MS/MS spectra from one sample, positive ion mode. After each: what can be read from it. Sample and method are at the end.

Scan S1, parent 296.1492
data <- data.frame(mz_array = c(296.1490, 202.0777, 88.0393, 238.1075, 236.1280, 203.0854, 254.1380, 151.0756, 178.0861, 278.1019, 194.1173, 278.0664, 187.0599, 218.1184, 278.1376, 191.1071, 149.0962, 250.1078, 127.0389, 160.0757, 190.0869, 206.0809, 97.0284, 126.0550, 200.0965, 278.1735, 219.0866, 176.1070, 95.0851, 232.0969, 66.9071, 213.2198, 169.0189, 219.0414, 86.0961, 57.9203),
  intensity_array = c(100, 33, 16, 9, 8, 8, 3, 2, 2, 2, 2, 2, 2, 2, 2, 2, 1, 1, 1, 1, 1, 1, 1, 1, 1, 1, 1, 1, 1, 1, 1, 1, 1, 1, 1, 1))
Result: Ion formula C15H22NO5+; adduct and structure open. A better scan would help confirm this. It comes off at 1.9 min.

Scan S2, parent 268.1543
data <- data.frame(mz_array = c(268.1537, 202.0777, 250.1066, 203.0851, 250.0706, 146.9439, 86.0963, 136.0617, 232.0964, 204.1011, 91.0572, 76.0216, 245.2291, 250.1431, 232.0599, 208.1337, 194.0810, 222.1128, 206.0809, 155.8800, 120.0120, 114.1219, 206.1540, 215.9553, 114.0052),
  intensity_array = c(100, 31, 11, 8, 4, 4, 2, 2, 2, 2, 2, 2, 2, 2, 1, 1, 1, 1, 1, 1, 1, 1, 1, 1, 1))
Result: Tentative composition C14H22NO4+. Another ion of the same compound would help confirm this. It comes off at 1.9 min.

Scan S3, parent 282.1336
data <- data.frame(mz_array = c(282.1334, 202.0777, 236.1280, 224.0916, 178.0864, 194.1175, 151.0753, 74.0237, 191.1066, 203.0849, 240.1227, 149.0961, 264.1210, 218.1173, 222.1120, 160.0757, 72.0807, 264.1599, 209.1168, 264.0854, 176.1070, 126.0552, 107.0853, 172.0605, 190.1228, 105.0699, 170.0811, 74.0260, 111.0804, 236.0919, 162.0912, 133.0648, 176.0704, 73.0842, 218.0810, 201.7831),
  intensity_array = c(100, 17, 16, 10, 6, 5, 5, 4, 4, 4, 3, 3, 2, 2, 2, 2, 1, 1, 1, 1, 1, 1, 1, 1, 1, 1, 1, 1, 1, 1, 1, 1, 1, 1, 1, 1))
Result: C14H20NO5+; most likely C14H19NO5 as [M+H]+. No structure assigned. Likely class: Carboxylic acids and derivatives. It comes off at 1.9 min.
Peaks:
  282.1334 precursor
  240.1227 C12H18NO4+
  236.1280 C13H18NO3+
  224.0916 C11H14NO4+
  222.1120 C12H16NO3+
  218.1173 C13H16NO2+
  209.1168 C12H17O3+
  194.1175 C11H16NO2+
  191.1066 C12H15O2+
  190.1228 C12H16NO+
  178.0864 C10H12NO2+
  176.1070 C11H14NO+
  172.0605 C7H10NO4+
  170.0811 C8H12NO3+
  160.0757 C10H10NO+
  151.0753 C9H11O2+
  149.0961 C10H13O+
  126.0552 C6H8NO2+
  107.0853 C8H11+
  105.0699 C8H9+
  74.0237 C2H4NO2+
  72.0807 C4H10N+

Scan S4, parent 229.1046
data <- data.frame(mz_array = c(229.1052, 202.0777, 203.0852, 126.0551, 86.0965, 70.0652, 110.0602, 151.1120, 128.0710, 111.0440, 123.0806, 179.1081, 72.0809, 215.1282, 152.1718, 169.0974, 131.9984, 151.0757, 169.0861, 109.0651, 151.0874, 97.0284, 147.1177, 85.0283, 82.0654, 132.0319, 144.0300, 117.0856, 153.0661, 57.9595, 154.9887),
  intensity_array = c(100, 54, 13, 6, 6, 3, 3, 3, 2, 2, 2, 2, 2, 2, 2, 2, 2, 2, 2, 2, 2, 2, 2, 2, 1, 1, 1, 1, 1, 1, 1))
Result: By mass alone: 110.0602 C6H8NO+, 86.0965 C5H12N+, 70.0652 C4H8N+. It comes off at 1.9 min.

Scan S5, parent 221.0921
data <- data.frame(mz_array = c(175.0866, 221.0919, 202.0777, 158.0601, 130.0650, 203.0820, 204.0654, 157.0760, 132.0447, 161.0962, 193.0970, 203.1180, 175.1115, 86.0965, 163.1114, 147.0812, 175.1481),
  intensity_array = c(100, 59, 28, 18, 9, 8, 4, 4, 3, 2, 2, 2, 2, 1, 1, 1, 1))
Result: Tentatively Oxindolylalanine, NC(CC1C(=O)Nc2ccccc21)C(=O)O (C11H12N2O3, [M+H]+). It comes off at 1.9 min.
Possible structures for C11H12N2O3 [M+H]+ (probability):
  Oxindolylalanine, NC(CC1C(=O)Nc2ccccc21)C(=O)O 0.62
  O=C(O)C1CC2c3ccccc3NOC2N1 0.04
  2-(3-amino-2-oxo-3,4-dihydro-1H-quinolin-4-yl)acetic acid, NC1C(=O)Nc2ccccc2C1CC(=O)O 0.04
  O=C(O)C1CC2(O)c3ccccc3NC2N1 0.03
  something else 0.27
Peaks:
  221.0919 precursor
  175.0866 C10H11N2O+
  158.0601 C10H8NO+
  130.0650 C9H8N+

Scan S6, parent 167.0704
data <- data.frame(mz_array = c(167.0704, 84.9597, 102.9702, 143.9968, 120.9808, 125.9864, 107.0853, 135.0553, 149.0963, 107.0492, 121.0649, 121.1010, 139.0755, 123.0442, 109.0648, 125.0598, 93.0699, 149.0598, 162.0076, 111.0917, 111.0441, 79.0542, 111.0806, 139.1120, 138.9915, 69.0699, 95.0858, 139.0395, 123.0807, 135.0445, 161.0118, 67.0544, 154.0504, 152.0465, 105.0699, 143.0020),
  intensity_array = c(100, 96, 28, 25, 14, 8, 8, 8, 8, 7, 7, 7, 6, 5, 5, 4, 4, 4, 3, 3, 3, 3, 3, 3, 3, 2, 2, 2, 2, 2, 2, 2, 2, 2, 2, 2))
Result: C9H11O3+; most likely C9H10O3 as [M+H]+. No structure assigned. Some main peaks are unassigned, so the spectrum may be mixed. It comes off at 2.0 min.

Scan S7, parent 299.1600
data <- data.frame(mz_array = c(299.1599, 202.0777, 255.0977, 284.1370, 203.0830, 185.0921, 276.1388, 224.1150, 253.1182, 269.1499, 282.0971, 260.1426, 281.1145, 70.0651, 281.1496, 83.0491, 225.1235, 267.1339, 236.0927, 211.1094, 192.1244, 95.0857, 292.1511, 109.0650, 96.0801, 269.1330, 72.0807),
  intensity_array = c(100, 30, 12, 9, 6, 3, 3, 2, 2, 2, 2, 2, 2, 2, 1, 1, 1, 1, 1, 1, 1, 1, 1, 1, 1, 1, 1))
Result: Ion formula C14H23N2O5+; adduct and structure open. It comes off at 2.0 min.

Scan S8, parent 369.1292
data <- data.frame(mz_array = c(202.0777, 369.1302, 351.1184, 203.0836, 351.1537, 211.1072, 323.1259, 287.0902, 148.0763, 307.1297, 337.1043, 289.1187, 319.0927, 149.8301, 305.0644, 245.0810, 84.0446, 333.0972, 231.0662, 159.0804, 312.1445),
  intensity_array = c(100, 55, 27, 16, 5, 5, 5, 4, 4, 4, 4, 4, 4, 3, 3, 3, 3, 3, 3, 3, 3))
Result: Losses from the precursor: H2O to 351.1184. Candidate ion formulas, none certain: C16H21N2O8+ (score 0.94, explains 55%). The first would be C16H20N2O8 as [M+H]+. Under C16H21N2O8+: main product ions: 351.1184 C16H19N2O7+, 211.1072 C10H15N2O3+, 148.0763 C9H10NO+. It comes off at 2.0 min.

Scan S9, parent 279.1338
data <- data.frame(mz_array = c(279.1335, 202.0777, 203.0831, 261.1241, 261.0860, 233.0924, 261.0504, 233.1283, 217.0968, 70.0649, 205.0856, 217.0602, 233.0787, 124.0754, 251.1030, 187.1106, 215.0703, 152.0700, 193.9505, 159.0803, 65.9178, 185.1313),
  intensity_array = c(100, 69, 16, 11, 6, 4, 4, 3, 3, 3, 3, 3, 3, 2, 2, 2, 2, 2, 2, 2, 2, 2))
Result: Tentative composition C14H19N2O4+. A better scan would help confirm this. It comes off at 2.0 min.

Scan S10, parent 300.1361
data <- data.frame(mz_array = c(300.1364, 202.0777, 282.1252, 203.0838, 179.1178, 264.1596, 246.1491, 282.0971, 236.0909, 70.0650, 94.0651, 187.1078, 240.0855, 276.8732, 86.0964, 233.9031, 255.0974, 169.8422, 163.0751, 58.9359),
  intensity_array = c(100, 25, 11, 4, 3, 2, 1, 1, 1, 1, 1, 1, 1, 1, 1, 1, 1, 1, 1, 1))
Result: Losses from the precursor: H2O to 282.1252. Candidate ion formulas, none certain: C14H23NO4P+ (score 0.87, explains 44%). The first would be C14H22NO4P as [M+H]+. Under C14H23NO4P+: assigned ions: 282.1252 C14H21NO3P+, 94.0651 C6H8N+, 70.0650 C4H8N+. It comes off at 2.0 min.

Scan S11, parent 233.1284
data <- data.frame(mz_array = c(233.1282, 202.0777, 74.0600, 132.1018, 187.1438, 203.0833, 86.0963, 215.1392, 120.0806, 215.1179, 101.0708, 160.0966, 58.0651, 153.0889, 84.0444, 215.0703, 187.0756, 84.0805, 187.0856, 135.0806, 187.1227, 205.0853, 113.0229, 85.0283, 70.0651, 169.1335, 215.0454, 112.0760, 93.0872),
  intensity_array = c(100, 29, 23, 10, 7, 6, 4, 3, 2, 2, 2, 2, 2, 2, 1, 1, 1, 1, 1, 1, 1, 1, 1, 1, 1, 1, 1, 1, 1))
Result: Tentative composition C13H17N2O2+. It comes off at 2.0 min.

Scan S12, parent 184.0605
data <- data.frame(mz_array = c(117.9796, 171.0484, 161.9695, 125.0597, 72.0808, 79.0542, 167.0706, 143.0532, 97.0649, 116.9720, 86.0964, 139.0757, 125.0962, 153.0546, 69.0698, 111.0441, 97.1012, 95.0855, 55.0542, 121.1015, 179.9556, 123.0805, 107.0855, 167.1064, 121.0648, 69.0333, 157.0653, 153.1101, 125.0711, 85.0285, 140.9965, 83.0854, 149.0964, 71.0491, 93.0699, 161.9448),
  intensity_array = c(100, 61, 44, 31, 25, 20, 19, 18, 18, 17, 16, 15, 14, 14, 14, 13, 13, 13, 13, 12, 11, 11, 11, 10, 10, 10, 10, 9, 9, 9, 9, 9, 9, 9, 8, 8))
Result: Tentative composition C8H10NO4+. Some main peaks are unassigned, so the spectrum may be mixed. It comes off at 2.0 min.

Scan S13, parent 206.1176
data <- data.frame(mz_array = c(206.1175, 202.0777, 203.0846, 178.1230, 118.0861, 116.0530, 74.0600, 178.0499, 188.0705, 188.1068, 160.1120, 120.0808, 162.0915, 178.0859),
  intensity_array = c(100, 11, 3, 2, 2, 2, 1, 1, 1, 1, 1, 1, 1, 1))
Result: Tentative composition C12H16NO2+. This spectrum alone may not be enough to confirm it. It comes off at 2.0 min.

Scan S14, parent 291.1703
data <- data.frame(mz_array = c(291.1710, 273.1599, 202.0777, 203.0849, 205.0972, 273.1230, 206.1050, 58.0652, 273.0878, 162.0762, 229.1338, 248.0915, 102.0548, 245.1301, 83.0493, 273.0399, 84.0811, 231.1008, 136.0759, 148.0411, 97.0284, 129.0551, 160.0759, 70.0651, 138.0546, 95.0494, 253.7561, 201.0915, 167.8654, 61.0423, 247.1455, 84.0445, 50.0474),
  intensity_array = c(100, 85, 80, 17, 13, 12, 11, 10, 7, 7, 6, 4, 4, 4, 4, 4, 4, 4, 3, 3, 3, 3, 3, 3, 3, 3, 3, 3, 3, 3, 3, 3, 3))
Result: Tentative composition C16H23N2O3+. This spectrum alone may not be enough to confirm it. It comes off at 2.0 min.
Peaks:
  291.1710 precursor
  273.1599 C16H21N2O2+
  231.1008 C14H15O3+
  229.1338 C14H17N2O+
  206.1050 C11H14N2O2+•
  205.0972 C11H13N2O2+
  136.0759 C8H10NO+
  129.0551 C6H9O3+
  102.0548 C4H8NO2+
  97.0284 C5H5O2+
  84.0811 C5H10N+
  83.0493 C5H7O+
  58.0652 C3H8N+

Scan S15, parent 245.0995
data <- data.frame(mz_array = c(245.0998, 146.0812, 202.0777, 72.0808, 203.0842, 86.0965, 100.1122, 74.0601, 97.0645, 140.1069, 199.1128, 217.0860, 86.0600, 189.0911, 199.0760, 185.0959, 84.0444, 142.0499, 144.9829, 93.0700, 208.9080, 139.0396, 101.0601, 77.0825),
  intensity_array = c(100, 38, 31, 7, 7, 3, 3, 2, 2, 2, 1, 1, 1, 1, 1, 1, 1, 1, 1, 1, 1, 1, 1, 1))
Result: By mass alone: 140.1069 C8H14NO+, 86.0965 C5H12N+, 74.0601 C3H8NO+, 72.0808 C4H10N+. It comes off at 2.0 min.

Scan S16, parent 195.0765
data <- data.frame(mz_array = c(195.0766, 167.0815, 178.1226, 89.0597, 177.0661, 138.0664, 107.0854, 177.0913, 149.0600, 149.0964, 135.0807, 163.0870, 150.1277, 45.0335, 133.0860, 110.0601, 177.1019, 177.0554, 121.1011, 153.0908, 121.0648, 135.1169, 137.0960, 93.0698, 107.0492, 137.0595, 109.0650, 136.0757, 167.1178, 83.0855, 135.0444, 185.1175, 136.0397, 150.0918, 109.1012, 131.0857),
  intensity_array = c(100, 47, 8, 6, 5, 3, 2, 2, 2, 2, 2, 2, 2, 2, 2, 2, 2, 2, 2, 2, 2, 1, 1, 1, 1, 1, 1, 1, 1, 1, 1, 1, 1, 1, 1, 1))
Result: Tentative composition C9H11N2O3+. It comes off at 2.0 min.
Peaks:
  195.0766 precursor
  177.0661 C9H9N2O2+
  167.0815 C8H11N2O2+
  107.0854 C8H11+
  45.0335 C2H5O+

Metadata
Listed for the study as a whole: Synechococcus, environmental samples
Instrument: Orbitrap Exploris 480
Study design: An interlaboratory ring trial of LC-MS/MS on dissolved organic matter (DOM) from seawater mixed with a Synechococcus algal extract at defined proportions. The design compares sample mixes of marine DOM and algal extract, with blanks and QC mixes, to test reproducibility across laboratories.
This injection: material: marine DOM extract only; method: Pos mode, MS2, Orbitrap Exploris 480, C18
Project: DOM Interlab Ring Trial LCMS - Lab 26
Repository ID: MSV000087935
